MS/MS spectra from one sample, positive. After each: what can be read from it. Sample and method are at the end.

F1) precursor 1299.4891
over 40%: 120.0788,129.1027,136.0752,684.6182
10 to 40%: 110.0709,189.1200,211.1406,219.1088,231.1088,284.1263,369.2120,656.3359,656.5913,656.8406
No formula scored well. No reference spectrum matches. RT 6.6 min.

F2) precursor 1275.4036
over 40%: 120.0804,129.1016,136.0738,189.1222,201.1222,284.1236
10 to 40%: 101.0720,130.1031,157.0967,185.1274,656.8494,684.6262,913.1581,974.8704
By mass alone: 120.0804 C8H10N+, 101.0720 C4H9N2O+. Possible markers: 120.0804 (phenylalanine immonium). No formula scored well. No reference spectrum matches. RT 6.6 min.

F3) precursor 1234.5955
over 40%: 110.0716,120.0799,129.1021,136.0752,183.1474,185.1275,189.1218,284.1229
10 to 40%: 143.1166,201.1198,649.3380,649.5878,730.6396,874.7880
No formula scored well. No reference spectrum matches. RT 6.6 min.

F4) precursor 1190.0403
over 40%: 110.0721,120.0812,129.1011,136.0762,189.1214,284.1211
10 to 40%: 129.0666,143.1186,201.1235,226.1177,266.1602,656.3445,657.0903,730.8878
By mass alone: 143.1186 C7H15N2O+, 136.0762 C8H10NO+, 120.0812 C8H10N+. Possible markers: 136.0762 (tyrosine immonium), 120.0812 (phenylalanine immonium). No formula scored well. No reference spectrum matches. RT 6.6 min.

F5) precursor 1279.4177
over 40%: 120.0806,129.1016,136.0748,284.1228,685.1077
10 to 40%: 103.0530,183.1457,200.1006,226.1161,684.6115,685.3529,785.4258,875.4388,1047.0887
By mass alone: 120.0806 C8H10N+. Possible markers: 120.0806 (phenylalanine immonium). No formula scored well. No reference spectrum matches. RT 6.6 min.

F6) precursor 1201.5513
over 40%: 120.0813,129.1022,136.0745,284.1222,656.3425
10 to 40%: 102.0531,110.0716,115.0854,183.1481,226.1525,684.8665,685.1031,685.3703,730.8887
By mass alone: 120.0813 C8H10N+, 115.0854 C5H11N2O+. Possible markers: 120.0813 (phenylalanine immonium). No formula scored well. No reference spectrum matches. RT 6.6 min.

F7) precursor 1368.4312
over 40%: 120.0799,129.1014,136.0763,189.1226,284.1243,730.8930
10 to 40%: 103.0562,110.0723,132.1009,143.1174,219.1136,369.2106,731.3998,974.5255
By mass alone: 136.0763 C8H10NO+. Possible markers: 136.0763 (tyrosine immonium). No formula scored well. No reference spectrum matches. RT 6.7 min.

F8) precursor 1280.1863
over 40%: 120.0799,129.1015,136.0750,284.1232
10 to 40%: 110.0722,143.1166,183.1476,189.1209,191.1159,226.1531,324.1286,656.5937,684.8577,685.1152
No formula scored well. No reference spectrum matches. RT 6.7 min.

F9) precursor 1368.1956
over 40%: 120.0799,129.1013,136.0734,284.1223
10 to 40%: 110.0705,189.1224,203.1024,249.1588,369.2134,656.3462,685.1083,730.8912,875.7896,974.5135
No formula scored well. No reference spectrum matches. RT 6.7 min.

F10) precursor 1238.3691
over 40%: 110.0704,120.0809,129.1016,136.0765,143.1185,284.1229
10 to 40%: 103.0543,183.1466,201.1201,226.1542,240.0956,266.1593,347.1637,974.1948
By mass alone: 143.1185 C7H15N2O+, 136.0765 C8H10NO+, 120.0809 C8H10N+, 103.0543 C8H7+. Possible markers: 136.0765 (tyrosine immonium), 120.0809 (phenylalanine immonium). No formula scored well. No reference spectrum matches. RT 6.7 min.

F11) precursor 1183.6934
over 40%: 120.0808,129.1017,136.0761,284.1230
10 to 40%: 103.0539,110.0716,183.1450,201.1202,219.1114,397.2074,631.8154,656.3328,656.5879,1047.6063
By mass alone: 136.0761 C8H10NO+, 120.0808 C8H10N+, 103.0539 C8H7+. Possible markers: 136.0761 (tyrosine immonium), 120.0808 (phenylalanine immonium). No formula scored well. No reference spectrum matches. RT 6.7 min.

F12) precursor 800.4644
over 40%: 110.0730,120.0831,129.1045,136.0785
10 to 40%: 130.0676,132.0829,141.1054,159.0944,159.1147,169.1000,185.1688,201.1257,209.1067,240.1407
No formula scored well. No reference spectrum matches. RT 6.7 min.

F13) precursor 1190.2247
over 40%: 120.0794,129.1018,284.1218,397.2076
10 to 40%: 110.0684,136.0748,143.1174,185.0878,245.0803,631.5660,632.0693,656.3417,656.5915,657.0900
No formula scored well. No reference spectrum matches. RT 6.8 min.

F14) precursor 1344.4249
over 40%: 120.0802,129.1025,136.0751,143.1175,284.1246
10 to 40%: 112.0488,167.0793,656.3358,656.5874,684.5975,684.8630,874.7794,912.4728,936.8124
By mass alone: 120.0802 C8H10N+. Possible markers: 120.0802 (phenylalanine immonium). No formula scored well. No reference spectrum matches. RT 6.8 min.

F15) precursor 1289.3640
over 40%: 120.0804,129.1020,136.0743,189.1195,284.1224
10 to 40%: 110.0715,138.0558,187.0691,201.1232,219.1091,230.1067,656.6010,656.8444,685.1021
By mass alone: 138.0558 C7H8NO2+, 120.0804 C8H10N+. Possible markers: 120.0804 (phenylalanine immonium). No formula scored well. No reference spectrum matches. RT 6.9 min.

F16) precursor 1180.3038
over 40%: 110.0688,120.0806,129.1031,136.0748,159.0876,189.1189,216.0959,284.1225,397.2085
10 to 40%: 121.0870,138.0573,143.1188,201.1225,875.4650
By mass alone: 143.1188 C7H15N2O+, 120.0806 C8H10N+. Possible markers: 120.0806 (phenylalanine immonium). No formula scored well. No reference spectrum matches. RT 6.9 min.

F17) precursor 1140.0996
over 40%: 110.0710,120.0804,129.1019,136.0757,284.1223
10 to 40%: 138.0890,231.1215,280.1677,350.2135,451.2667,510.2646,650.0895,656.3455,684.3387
By mass alone: 120.0804 C8H10N+. Possible markers: 120.0804 (phenylalanine immonium). No formula scored well. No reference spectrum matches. RT 6.9 min.

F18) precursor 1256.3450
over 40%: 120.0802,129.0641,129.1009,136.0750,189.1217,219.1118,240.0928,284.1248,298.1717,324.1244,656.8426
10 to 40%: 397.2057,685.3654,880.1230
By mass alone: 120.0802 C8H10N+. Possible markers: 120.0802 (phenylalanine immonium). No formula scored well. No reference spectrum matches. RT 6.9 min.

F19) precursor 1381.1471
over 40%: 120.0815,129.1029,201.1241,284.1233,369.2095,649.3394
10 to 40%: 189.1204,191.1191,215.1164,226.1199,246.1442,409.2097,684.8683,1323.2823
By mass alone: 120.0815 C8H10N+. Possible markers: 120.0815 (phenylalanine immonium). No formula scored well. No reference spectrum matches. RT 6.9 min.

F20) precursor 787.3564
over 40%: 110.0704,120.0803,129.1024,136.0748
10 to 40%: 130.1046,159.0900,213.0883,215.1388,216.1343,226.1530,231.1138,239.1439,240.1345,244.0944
By mass alone: 120.0803 C8H10N+. Possible markers: 120.0803 (phenylalanine immonium). No formula scored well. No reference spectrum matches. RT 7.0 min.

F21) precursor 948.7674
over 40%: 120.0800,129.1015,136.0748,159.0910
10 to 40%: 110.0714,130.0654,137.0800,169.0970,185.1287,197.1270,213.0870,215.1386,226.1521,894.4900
By mass alone: 130.0654 C9H8N+. Possible markers: 130.0654 (indole methylene). No formula scored well. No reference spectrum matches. RT 7.1 min.

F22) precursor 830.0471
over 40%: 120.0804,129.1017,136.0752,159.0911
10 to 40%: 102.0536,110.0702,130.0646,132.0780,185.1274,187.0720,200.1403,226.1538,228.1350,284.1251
By mass alone: 130.0646 C9H8N+, 120.0804 C8H10N+, 102.0536 C4H8NO2+. Possible markers: 130.0646 (indole methylene), 120.0804 (phenylalanine immonium). No formula scored well. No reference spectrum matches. RT 7.1 min.

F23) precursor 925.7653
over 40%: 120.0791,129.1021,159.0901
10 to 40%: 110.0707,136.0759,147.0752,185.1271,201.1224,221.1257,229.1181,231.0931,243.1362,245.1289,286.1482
By mass alone: 147.0752 C5H11N2O3+. No formula scored well. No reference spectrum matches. RT 7.2 min.

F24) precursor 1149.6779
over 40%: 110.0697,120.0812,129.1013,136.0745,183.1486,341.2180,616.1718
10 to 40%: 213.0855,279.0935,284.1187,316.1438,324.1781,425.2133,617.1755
By mass alone: 120.0812 C8H10N+. Possible markers: 120.0812 (phenylalanine immonium). No formula scored well. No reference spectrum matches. RT 7.2 min.

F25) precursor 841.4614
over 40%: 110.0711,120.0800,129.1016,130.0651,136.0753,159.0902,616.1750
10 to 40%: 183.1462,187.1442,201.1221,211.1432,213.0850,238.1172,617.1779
By mass alone: 130.0651 C9H8N+. Possible markers: 130.0651 (indole methylene). No formula scored well. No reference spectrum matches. RT 7.2 min.

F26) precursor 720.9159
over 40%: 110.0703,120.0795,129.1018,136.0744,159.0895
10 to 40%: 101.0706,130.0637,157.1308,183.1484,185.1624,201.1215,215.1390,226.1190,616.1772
By mass alone: 101.0706 C4H9N2O+. No formula scored well. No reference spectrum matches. RT 7.4 min.

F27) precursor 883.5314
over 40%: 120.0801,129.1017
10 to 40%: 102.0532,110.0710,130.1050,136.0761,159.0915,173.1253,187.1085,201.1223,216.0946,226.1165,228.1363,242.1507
By mass alone: 136.0761 C8H10NO+, 120.0801 C8H10N+. Possible markers: 136.0761 (tyrosine immonium), 120.0801 (phenylalanine immonium). No formula scored well. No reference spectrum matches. RT 7.9 min.

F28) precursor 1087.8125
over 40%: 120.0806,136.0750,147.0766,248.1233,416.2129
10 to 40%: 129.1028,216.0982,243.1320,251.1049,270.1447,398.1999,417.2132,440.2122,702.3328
By mass alone: 120.0806 C8H10N+. Possible markers: 120.0806 (phenylalanine immonium). No formula scored well. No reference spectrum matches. RT 7.9 min.

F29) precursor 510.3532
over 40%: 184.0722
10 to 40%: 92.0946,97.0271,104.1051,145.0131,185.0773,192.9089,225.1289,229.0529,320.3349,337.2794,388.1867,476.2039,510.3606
Best ion formula, uncertain: C25H53NO7P+. RT 9.0 min.

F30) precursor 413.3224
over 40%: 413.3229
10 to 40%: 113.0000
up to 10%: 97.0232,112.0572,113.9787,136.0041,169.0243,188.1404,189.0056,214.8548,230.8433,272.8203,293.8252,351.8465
No formula scored well. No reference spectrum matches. RT 10.6 min.

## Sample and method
Sample origin: Homo sapiens
Acquired on: maXis
Material: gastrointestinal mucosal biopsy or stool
Method: aqueous extract, maXis
Title: Human dataset
